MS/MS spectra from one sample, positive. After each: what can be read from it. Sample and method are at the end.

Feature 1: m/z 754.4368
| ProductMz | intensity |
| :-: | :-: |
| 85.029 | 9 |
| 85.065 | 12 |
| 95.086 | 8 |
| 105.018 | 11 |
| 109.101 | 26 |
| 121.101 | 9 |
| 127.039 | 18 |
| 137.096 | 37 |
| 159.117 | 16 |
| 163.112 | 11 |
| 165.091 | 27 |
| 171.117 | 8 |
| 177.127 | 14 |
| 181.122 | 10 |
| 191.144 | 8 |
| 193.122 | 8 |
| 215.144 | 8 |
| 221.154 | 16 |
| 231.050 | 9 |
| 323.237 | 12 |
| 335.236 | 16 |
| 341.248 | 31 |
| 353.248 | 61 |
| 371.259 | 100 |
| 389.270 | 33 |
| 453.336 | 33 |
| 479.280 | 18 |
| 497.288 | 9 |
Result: Formula candidates: C39H64NO13+ (92% of fragment height). Low-mass fragments fit 171.117 C13H15+, 163.112 C11H15O+, 159.117 C12H15+, 137.096 C9H13O+, 127.039 C6H7O3+, 121.101 C9H13+, 109.101 C8H13+, 105.018 C3H5O4+, 95.086 C7H11+, 85.065 C5H9O+, 85.029 C4H5O2+. RT 3.5 min.

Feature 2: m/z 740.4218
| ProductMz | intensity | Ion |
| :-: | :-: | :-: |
| 93.070 | 6 | C7H9+ |
| 95.086 | 25 | C7H11+ |
| 97.065 | 7 | C6H9O+ |
| 111.044 | 7 | C6H7O2+ |
| 113.096 | 100 | C7H13O+ |
| 121.101 | 6 | C9H13+ |
| 123.080 | 14 | C8H11O+ |
| 135.081 | 13 | C9H11O+ |
| 141.091 | 11 | C8H13O2+ |
| 145.101 | 6 | C11H13+ |
| 149.096 | 18 | C10H13O+ |
| 159.117 | 7 | C12H15+ |
| 163.112 | 12 | C11H15O+ |
| 167.107 | 21 | C10H15O2+ |
| 175.112 | 6 | C12H15O+ |
| 187.112 | 7 | C13H15O+ |
| 189.128 | 11 | C13H17O+ |
| 203.143 | 5 | C14H19O+ |
| 241.159 | 6 | C17H21O+ |
| 317.211 | 8 | C20H29O3+ |
| 447.292 | 13 |  |
| 465.301 | 32 |  |
| 483.312 | 47 | C30H43O5+ |
| 501.321 | 9 | C30H45O6+ |
| 579.336 | 9 | C28H51O12+ |
| 609.342 | 13 | C36H49O8+ |
| 627.354 | 25 | C36H51O9+ |
| 645.364 | 17 | C36H53O10+ loss of C2H9NO3 |
Result: [M+NH4]+ of C38H58O13; probably Arvenin II, CC(=O)OC(C)(C)CCC(=O)C(C)(O)C1C(O)CC2(C)C3CC=C4C(CC(OC5OC(CO)C(O)C(O)C5O)C(=O)C4(C)C)C3(C)C(=O)CC12C or a near isomer. Confidence 0.86. RT 3.6 min.
Candidates for C38H58O13 [M+NH4]+, with the chance of each: Arvenin II, CC(=O)OC(C)(C)CCC(=O)C(C)(O)C1C(O)CC2(C)C3CC=C4C(CC(OC5OC(CO)C(O)C(O)C5O)C(=O)C4(C)C)C3(C)C(=O)CC12C: 13%; none of these: 87%

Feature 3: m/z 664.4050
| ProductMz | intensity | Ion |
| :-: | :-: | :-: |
| 81.070 | 10 | C6H9+ |
| 95.049 | 15 | C6H7O+ |
| 105.070 | 12 | C8H9+ |
| 107.049 | 22 | C7H7O+ |
| 107.085 | 24 | C8H11+ |
| 109.065 | 30 | C7H9O+ |
| 109.101 | 100 | C8H13+ |
| 111.080 | 6 | C7H11O+ |
| 119.086 | 11 | C9H11+ |
| 121.101 | 6 | C9H13+ |
| 123.117 | 22 | C9H15+ |
| 133.101 | 11 | C10H13+ |
| 137.096 | 7 | C9H13O+ |
| 145.102 | 7 | C11H13+ |
| 147.117 | 34 | C11H15+ |
| 149.096 | 8 | C10H13O+ |
| 151.112 | 81 | C10H15O+ |
| 159.117 | 13 | C12H15+ |
| 171.117 | 7 | C13H15+ |
| 189.128 | 33 | C13H17O+ |
| 283.170 | 6 | C19H23O2+ |
| 409.274 | 8 | C27H37O3+ |
| 431.295 | 11 |  |
| 449.306 | 23 |  |
| 467.316 | 60 | C30H43O4+ |
| 481.295 | 19 |  |
| 540.333 | 7 |  |
| 558.343 | 13 | C32H48NO7+ |
Result: Ion C36H58NO10+, likely [M+NH4]+ of C36H54O10; structure open. Confidence 0.87. RT 3.6 min.

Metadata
Organism: Cucumis melo and Bacillus subtilis
MS platform: Q Exactive
Preparation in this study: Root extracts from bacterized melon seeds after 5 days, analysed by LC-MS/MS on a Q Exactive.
Material: seed root
Setting: root position: inicio
Time: 5 days
Project: Bacterized roots 3
Accession: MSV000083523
